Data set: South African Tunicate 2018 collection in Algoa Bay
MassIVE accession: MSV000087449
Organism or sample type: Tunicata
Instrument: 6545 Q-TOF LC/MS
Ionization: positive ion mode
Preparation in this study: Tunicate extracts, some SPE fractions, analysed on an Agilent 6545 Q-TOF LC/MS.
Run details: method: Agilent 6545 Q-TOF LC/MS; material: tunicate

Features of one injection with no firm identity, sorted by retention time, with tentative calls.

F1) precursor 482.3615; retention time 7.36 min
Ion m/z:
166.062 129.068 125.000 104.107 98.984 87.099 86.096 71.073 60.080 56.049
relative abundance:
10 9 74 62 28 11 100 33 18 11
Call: Likely formula C24H52NO6P ([M+H]+, ion C24H53NO6P+).
Peaks: 166.062 C5H13NO3P+ | 125.000 C2H6O4P+ | 104.107 C5H14NO+ | 98.984 H4O4P+ | 86.096 C5H12N+ | 60.080 C3H10N+ | 56.049 C3H6N+

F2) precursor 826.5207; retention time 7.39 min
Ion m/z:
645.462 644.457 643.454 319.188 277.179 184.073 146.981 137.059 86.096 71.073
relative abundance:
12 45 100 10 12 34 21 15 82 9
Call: Likely formula C42H78NO11P ([M+Na]+, ion C42H78NNaO11P+).
Chance of each structure for C42H78NO11P [M+Na]+: CCCCCCCCCCCCCCCC(=O)OCC(COP(=O)([O-])OCC[N+](C)(C)C)OC(=O)CC=CCC1C(O)CC(O)C1C=CC(O)CCCCC: 0.20 | CCCCC=CCCCCCCCC(=O)OCC(COP(=O)([O-])OCC[N+](C)(C)C)OC(=O)CCCCCCC1C(O)CC(O)C1C=CC(O)CCCCC: 0.10 | CCCCC=CCCCCCCCC(=O)OC(COC(=O)CCCCCCC1C(O)CC(O)C1C=CC(O)CCCCC)COP(=O)([O-])OCC[N+](C)(C)C: 0.07 | CCCCCCCCCCCCCCCC(=O)OC(COC(=O)CC=CCC1C(O)CC(O)C1C=CC(O)CCCCC)COP(=O)([O-])OCC[N+](C)(C)C: 0.07 | something else: 0.56
Peaks: 277.179 C17H25O3+ | 146.981 C2H5NaO4P+ | 137.059 C8H9O2+ | 86.096 C5H12N+

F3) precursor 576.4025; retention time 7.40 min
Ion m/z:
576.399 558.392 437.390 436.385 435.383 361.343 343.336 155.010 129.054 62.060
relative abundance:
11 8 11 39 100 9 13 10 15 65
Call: Best ion formula, uncertain: C30H59NO7P+.
Peaks: 576.399 C30H59NO7P+ (precursor) | 558.392 C30H57NO6P+ (H2O lost) | 435.383 C28H51O3+ | 361.343 C25H45O+ | 343.336 C25H43+ | 155.010 C3H8O5P+ | 129.054 C6H9O3+ | 62.060 C2H8NO+

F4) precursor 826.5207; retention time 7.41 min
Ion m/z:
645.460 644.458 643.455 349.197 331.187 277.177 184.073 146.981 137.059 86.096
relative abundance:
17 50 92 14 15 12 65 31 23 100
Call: Likely formula C42H78NO11P ([M+Na]+, ion C42H78NNaO11P+).
Chance of each structure for C42H78NO11P [M+Na]+: CCCCCCCCCCCCCCCC(=O)OCC(COP(=O)([O-])OCC[N+](C)(C)C)OC(=O)CC=CCC1C(O)CC(O)C1C=CC(O)CCCCC: 0.20 | CCCCC=CCCCCCCCC(=O)OCC(COP(=O)([O-])OCC[N+](C)(C)C)OC(=O)CCCCCCC1C(O)CC(O)C1C=CC(O)CCCCC: 0.10 | CCCCC=CCCCCCCCC(=O)OC(COC(=O)CCCCCCC1C(O)CC(O)C1C=CC(O)CCCCC)COP(=O)([O-])OCC[N+](C)(C)C: 0.07 | CCCCCCCCCCCCCCCC(=O)OC(COC(=O)CC=CCC1C(O)CC(O)C1C=CC(O)CCCCC)COP(=O)([O-])OCC[N+](C)(C)C: 0.07 | something else: 0.56
Peaks: 349.197 C18H30NaO5+ | 277.177 C15H26NaO3+ | 146.981 C2H5NaO4P+ | 137.059 C8H9O2+ | 86.096 C5H12N+

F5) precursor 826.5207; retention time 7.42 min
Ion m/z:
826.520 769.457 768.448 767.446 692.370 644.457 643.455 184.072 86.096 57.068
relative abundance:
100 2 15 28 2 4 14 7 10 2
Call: Likely formula C42H78NO11P ([M+Na]+, ion C42H78NNaO11P+).
Peaks: 826.520 C42H78NNaO11P+ (precursor) | 769.457 C39H71NaO11P+ (C3H7N lost) | 768.448 C39H70NaO11P+• | 767.446 C39H69NaO11P+ (C3H9N lost) | 86.096 C5H12N+

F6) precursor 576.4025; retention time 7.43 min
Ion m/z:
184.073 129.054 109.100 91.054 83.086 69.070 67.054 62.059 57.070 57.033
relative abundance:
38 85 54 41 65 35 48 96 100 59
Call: Best ion formula, uncertain: C30H59NO7P+.
Peaks: 184.073 C5H15NO4P+ | 129.054 C6H9O3+ | 91.054 C7H7+ | 83.086 C6H11+ | 69.070 C5H9+ | 67.054 C5H7+ | 62.059 C2H8NO+ | 57.070 C4H9+ | 57.033 C3H5O+

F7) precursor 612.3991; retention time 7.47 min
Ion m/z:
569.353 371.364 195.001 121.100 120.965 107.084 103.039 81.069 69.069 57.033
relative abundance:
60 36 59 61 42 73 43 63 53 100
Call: By mass alone: 103.039 C4H7O3+, 81.069 C6H9+, 69.069 C5H9+, 57.033 C3H5O+. No confident formula. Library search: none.

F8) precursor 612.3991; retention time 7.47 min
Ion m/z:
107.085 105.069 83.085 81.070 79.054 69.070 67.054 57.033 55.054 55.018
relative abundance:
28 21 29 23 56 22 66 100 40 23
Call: By mass alone: 107.085 C8H11+, 83.085 C6H11+, 81.070 C6H9+, 79.054 C6H7+, 69.070 C5H9+, 67.054 C5H7+, 57.033 C3H5O+, 55.054 C4H7+, 55.018 C3H3O+. No confident formula. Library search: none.

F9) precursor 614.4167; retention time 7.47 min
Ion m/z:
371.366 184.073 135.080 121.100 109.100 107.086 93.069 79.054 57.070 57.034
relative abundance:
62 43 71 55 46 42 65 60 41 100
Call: By mass alone: 121.100 C9H13+, 109.100 C8H13+, 107.086 C8H11+, 93.069 C7H9+, 79.054 C6H7+, 57.070 C4H9+, 57.034 C3H5O+. Tentative formulas, best first: C31H62NNaO7P+ 0.19. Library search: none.

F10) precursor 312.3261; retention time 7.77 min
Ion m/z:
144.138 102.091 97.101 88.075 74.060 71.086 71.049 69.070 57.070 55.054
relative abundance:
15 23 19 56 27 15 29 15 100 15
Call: Tentatively Icosanamide, CCCCCCCCCCCCCCCCCCCC(N)=O or a related isomer (C20H41NO, [M+H]+).
Chance of each structure for C20H41NO [M+H]+: Icosanamide, CCCCCCCCCCCCCCCCCCCC(N)=O: 0.17 | something else: 0.83
Peaks: 144.138 C8H18NO+ | 102.091 C5H12NO+ | 97.101 C7H13+ | 88.075 C4H10NO+ | 74.060 C3H8NO+ | 71.086 C5H11+ | 71.049 C4H7O+ | 69.070 C5H9+ | 57.070 C4H9+ | 55.054 C4H7+

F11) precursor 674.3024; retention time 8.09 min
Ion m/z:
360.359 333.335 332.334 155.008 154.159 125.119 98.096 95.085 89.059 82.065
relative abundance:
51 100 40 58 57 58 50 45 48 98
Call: By mass alone: 154.159 C10H20N+, 98.096 C6H12N+, 95.085 C7H11+, 89.059 C4H9O2+, 82.065 C5H8N+. No confident formula. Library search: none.

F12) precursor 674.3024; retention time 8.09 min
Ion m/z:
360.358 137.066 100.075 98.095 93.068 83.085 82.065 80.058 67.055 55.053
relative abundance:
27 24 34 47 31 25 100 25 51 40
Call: By mass alone: 83.085 C6H11+, 82.065 C5H8N+, 55.053 C4H7+. No confident formula. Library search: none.

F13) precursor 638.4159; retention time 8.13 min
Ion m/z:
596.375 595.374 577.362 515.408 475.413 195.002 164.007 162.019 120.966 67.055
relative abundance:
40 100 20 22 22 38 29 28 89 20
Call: Likely formula C33H62NO7P ([M+Na]+, ion C33H62NNaO7P+).
Peaks: 595.374 C31H57NaO7P+ (C2H5N lost) | 577.362 C31H55NaO6P+ (C2H7NO lost) | 515.408 C31H56NaO4+ | 195.002 C3H9NaO6P+ | 164.007 C2H8NNaO4P+ | 67.055 C5H7+

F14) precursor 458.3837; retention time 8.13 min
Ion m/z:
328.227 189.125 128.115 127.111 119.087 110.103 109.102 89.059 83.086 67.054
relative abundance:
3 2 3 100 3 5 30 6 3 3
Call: Likely formula C26H48O5 ([M+NH4]+, ion C26H52NO5+).
Peaks: 127.111 C8H15O+ | 109.102 C8H13+

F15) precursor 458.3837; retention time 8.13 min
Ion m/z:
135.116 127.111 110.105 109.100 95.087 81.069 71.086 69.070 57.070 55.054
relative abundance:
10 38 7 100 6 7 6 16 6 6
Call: Likely formula C26H48O5 ([M+NH4]+, ion C26H52NO5+).
Peaks: 135.116 C10H15+ | 127.111 C8H15O+ | 109.100 C8H13+ | 81.069 C6H9+ | 71.086 C5H11+ | 69.070 C5H9+ | 57.070 C4H9+ | 55.054 C4H7+

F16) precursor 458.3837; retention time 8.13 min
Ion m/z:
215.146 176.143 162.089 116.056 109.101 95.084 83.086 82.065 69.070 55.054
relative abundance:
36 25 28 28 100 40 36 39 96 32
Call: Best ion formula, uncertain: C26H52NO5+. This scan alone may not settle the call.
Peaks: 176.143 C12H18N+ | 109.101 C8H13+ | 83.086 C6H11+ | 82.065 C5H8N+ | 69.070 C5H9+ | 55.054 C4H7+

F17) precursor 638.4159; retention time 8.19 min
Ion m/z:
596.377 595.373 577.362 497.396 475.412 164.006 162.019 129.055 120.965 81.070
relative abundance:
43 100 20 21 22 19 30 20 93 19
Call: Likely formula C33H62NO7P ([M+Na]+, ion C33H62NNaO7P+). Likely class: Glycerophospholipids.
Peaks: 595.373 C31H57NaO7P+ (C2H5N lost) | 577.362 C31H55NaO6P+ (C2H7NO lost) | 129.055 C6H9O3+ | 81.070 C6H9+

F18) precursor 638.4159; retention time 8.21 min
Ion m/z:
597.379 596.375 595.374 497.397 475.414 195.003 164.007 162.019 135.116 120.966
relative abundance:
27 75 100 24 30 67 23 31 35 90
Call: Likely formula C33H62NO7P ([M+Na]+, ion C33H62NNaO7P+).
Peaks: 595.374 C31H57NaO7P+ (C2H5N lost) | 475.414 C31H55O3+ | 195.003 C3H9NaO6P+ | 164.007 C2H8NNaO4P+ | 135.116 C10H15+

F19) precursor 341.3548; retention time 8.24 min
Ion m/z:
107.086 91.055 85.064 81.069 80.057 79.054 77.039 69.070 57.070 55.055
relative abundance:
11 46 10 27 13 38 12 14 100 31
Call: Best ion formula, uncertain: C21H45N2O+. This scan alone may not settle the call.
Chance of each structure for C21H44N2O [M+H]+: 1-dodecyl-3-octylurea, CCCCCCCCCCCCNC(=O)NCCCCCCCC: 0.34 | something else: 0.66
Peaks: 107.086 C8H11+ | 85.064 C5H9O+ | 81.069 C6H9+ | 79.054 C6H7+ | 77.039 C6H5+ | 69.070 C5H9+ | 57.070 C4H9+ | 55.055 C4H7+

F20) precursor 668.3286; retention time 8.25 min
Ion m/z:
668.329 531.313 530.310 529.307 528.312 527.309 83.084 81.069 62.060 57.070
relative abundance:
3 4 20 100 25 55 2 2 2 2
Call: Precursor loses C2H8NO4P to 527.309. Tentative formulas, best first: C33H50NO13+ 0.32. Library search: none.

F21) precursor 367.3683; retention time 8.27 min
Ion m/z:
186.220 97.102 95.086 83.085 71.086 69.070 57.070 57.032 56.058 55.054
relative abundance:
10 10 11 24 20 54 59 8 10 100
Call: Best ion formula, uncertain: C23H47N2O+.
Peaks: 95.086 C7H11+ | 83.085 C6H11+ | 71.086 C5H11+ | 69.070 C5H9+ | 57.070 C4H9+ | 57.032 C3H5O+ | 55.054 C4H7+

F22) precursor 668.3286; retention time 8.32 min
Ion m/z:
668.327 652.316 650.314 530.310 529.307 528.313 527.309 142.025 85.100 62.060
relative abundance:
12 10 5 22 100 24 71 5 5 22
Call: Precursor loses C2H8NO4P to 527.309. By mass alone: 62.060 C2H8NO+. No confident formula. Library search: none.

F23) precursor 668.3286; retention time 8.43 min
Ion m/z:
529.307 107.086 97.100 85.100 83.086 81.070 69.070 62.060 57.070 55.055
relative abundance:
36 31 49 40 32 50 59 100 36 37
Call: Best ion formula, uncertain: C33H50NO13+.
Peaks: 107.086 C8H11+ | 97.100 C7H13+ | 85.100 C6H13+ | 83.086 C6H11+ | 81.070 C6H9+ | 69.070 C5H9+ | 62.060 C2H8NO+ | 57.070 C4H9+ | 55.055 C4H7+

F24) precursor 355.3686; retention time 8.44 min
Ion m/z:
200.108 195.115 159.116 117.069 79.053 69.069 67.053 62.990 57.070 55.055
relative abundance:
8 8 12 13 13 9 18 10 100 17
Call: Likely formula C22H46N2O ([M+H]+, ion C22H47N2O+). This scan alone may not settle the call.
Peaks: 79.053 C6H7+ | 69.069 C5H9+ | 67.053 C5H7+ | 57.070 C4H9+ | 55.055 C4H7+

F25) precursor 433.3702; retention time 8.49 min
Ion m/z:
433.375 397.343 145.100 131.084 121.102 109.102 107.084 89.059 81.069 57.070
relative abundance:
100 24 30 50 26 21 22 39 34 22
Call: By mass alone: 145.100 C11H13+, 121.102 C9H13+, 109.102 C8H13+, 107.084 C8H11+, 89.059 C4H9O2+, 57.070 C4H9+. No confident formula. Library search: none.

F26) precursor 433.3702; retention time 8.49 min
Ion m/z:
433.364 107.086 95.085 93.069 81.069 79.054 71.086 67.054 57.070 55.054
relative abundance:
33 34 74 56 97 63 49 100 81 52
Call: By mass alone: 107.086 C8H11+, 95.085 C7H11+, 93.069 C7H9+, 81.069 C6H9+, 79.054 C6H7+, 71.086 C5H11+, 67.054 C5H7+, 57.070 C4H9+, 55.054 C4H7+. No confident formula. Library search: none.

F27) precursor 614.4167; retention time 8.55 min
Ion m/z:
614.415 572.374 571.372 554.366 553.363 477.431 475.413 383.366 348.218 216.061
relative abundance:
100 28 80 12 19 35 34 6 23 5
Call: Likely the lipid LPE 26:1 (C31H62NO7P, [M+Na]+).
Peaks: 614.415 C31H62NNaO7P+ (precursor) | 571.372 C29H57NaO7P+ (C2H5N lost) | 553.363 C29H55NaO6P+ (C2H7NO lost) | 383.366 C28H47+

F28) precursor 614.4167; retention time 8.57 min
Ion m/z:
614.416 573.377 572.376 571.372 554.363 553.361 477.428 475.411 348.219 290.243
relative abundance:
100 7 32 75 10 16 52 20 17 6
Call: Likely the lipid LPE 26:1 (C31H62NO7P, [M+Na]+).
Peaks: 614.416 C31H62NNaO7P+ (precursor) | 571.372 C29H57NaO7P+ (C2H5N lost) | 553.361 C29H55NaO6P+ (C2H7NO lost) | 477.428 C29H58NaO3+ | 475.411 C29H56NaO3+ | 290.243 C17H33NNaO+

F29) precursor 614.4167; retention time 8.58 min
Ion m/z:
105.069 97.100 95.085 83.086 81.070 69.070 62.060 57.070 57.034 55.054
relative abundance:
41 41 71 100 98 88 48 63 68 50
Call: Tentatively the lipid LPE 26:1 (C31H62NO7P, [M+Na]+). This scan alone may not settle the call.
Peaks: 97.100 C7H13+ | 95.085 C7H11+ | 83.086 C6H11+ | 81.070 C6H9+ | 69.070 C5H9+ | 62.060 C2H8NO+ | 57.070 C4H9+ | 57.034 C3H5O+ | 55.054 C4H7+

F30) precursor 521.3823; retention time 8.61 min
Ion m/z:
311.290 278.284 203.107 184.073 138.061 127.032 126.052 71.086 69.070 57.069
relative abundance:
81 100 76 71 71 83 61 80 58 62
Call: By mass alone: 71.086 C5H11+, 69.070 C5H9+, 57.069 C4H9+. No confident formula. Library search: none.

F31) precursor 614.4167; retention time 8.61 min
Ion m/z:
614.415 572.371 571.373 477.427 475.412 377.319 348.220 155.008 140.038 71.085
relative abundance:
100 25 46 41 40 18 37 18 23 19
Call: Tentatively the lipid LPE 26:1 (C31H62NO7P, [M+Na]+). This scan alone may not settle the call.
Peaks: 614.415 C31H62NNaO7P+ (precursor) | 571.373 C29H57NaO7P+ (C2H5N lost) | 477.427 C29H58NaO3+ | 475.412 C29H56NaO3+ | 71.085 C5H11+

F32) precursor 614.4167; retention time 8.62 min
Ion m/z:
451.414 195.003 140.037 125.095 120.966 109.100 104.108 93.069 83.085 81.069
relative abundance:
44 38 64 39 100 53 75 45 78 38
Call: Best ion formula, uncertain: C31H62NNaO7P+. This scan alone may not settle the call.
Peaks: 451.414 C29H55O3+ | 195.003 C3H9NaO6P+ | 125.095 C8H13O+ | 93.069 C7H9+ | 83.085 C6H11+ | 81.069 C6H9+

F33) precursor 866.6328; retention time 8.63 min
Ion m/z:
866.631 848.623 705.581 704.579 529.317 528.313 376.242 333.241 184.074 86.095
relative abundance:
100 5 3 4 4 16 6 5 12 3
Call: Precursor loses H2O to 848.623, C6H10O5 to 704.579. By mass alone: 86.095 C5H12N+. No confident formula. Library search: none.

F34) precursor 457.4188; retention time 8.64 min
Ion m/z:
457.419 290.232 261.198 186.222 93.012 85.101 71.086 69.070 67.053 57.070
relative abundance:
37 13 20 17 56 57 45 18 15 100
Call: By mass alone: 85.101 C6H13+, 71.086 C5H11+, 69.070 C5H9+, 67.053 C5H7+, 57.070 C4H9+. No confident formula. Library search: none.
